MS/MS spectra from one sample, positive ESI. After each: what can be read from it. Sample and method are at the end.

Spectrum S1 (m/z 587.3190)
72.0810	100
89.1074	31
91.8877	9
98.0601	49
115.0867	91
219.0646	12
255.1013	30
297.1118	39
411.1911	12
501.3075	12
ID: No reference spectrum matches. Formula: undetermined. Small ions: 115.0867 C5H11N2O+, 98.0601 C5H8NO+, 89.1074 C4H13N2+, 72.0810 C4H10N+. Elutes at 170 s.

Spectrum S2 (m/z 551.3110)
72.0810	19	C4H10N+
98.0601	16	C5H8NO+
107.0491	16	C7H7O+
114.1027	52	C5H12N3+
157.1086	17	C6H13N4O+
247.0753	18	C17H11O2+
265.0859	100	C17H13O3+
266.0894	21
291.0653	33	C18H11O4+
551.3084	40	precursor
ID: Tentatively Hordatine A, NC(N)=NCCCCNC(=O)C=Cc1ccc2c(c1)C(C(=O)NCCCCN=C(N)N)C(c1ccc(O)cc1)O2 (C28H38N8O4, [M+H]+). Class: 2-arylbenzofuran flavonoids. Elutes at 154 s.
Structure candidates for C28H38N8O4 [M+H]+, most likely first: Hordatine A, NC(N)=NCCCCNC(=O)C=Cc1ccc2c(c1)C(C(=O)NCCCCN=C(N)N)C(c1ccc(O)cc1)O2 (0.69); not listed (0.31)

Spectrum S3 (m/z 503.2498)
72.0810	50	C4H10N+
114.1027	63	C5H12N3+
115.0867	40	C5H11N2O+
137.0600	34	C8H9O2+
219.0652	14	C12H11O4+
236.1279	22	C13H18NO3+
285.1121	15	C17H17O4+
327.1226	19	C19H19O5+
398.1953	14
503.2498	100	precursor
ID: Ion C25H35N4O7+, likely [M+H]+ of C25H34N4O7; structure open. This scan alone may not settle the call. Elutes at 165 s.

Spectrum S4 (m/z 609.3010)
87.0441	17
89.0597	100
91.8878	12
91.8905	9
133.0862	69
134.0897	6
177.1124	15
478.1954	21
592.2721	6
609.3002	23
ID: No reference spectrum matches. Formula: undetermined. Small ions: 133.0862 C6H13O3+, 89.0597 C4H9O2+, 87.0441 C4H7O2+. Commonly read as 133.0862 (polyethylene glycol unit), 89.0597 (polyethylene glycol unit), though other structures fit. Elutes at 170 s.

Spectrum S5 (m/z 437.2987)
69.0704	7	C5H9+
70.0655	10	C4H8N+
86.0965	8	C5H12N+
92.8565	6
116.0706	11	C5H10NO2+
122.8652	6
150.8324	7
251.1734	6	C12H24N2NaO2+
419.2876	7	C22H40N2NaO4+ loss of H2O
437.2982	100	precursor
ID: Ion formula probably C22H42N2NaO5+. Elutes at 167 s.

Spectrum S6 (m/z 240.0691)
83.0128	19	C4H3O2+
105.0700	7	C8H9+
110.0602	7	C6H8NO+
120.0809	43	C8H10N+
123.0807	13	C8H11O+
131.0165	31	C5H7O2S+
164.0706	100	C9H10NO2+ loss of C2H4OS
165.0742	9
212.0740	24	C10H14NO2S+ loss of CO
240.0692	28	precursor
ID: Ion formula probably C11H14NO3S+. Elutes at 172 s.
Structure candidates for C11H13NO3S [M+H]+, most likely first: CSCCC1C(=O)OCc2ccc(C=O)n21 (0.10); not listed (0.90)

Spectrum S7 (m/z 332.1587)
70.0654	18	C4H8N+
72.0810	5	C4H10N+
86.0965	7	C5H12N+
120.0811	4	C8H10N+
132.0810	4	C9H10N+
149.0597	3	C9H9O2+
201.1243	3
201.1392	6	C13H17N2+
235.1082	3	C12H15N2O3+ loss of C3H8NNaO
332.1583	100	precursor
ID: Ion C15H23N3NaO4+, likely [M+Na]+ of C15H23N3O4; structure open. Another ion of the same compound would help confirm this. Elutes at 137 s.

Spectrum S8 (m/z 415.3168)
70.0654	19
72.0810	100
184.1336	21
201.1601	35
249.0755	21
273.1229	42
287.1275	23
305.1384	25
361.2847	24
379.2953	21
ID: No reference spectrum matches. Formula: undetermined. Losses from the precursor: 2 H2O to 379.2953, 3 H2O to 361.2847. Small ions: 72.0810 C4H10N+, 70.0654 C4H8N+. Commonly read as 70.0654 (proline immonium), though other structures fit. Elutes at 166 s.

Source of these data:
Organism or sample type: Homo sapiens
MS platform: Q Exactive
Study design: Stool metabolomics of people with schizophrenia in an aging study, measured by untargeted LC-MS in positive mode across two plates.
Material: stool
Clinical group: schizophrenia
Method: positive mode, Q Exactive
Study: Schizophrenia and aging study
Accession: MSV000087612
